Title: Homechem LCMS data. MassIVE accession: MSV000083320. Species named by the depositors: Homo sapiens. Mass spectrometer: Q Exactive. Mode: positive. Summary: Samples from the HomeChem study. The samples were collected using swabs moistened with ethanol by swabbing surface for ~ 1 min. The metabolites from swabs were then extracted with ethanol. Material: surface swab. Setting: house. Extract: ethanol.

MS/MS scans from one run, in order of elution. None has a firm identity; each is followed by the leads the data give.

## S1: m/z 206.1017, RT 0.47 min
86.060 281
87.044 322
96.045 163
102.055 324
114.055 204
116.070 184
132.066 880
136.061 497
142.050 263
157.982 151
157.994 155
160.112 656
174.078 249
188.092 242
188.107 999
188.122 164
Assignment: Likely formula C8H15NO5 ([M+H]+, ion C8H16NO5+).

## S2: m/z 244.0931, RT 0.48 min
113.034 999 C4H5N2O2+
156.040 96 C5H6N3O3+ (loss of C4H8O2)
182.056 419 C7H8N3O3+ (loss of C2H6O2)
198.088 77 C8H12N3O3+ (loss of CH2O2)
200.066 452 C7H10N3O4+ (loss of C2H4O)
244.093 957 C9H14N3O5+ (precursor)
Assignment: Best ion formula, uncertain: C9H14N3O5+. This scan alone may not settle the call. (p = 0.74)

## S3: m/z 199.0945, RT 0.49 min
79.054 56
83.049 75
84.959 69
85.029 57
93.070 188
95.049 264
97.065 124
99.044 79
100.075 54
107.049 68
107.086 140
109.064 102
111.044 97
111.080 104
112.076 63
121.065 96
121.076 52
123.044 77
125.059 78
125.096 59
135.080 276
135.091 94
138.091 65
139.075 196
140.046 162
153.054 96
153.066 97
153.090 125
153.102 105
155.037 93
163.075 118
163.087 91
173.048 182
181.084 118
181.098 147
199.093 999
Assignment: Best ion formula, uncertain: C6H11N6O2+. This scan alone may not settle the call.
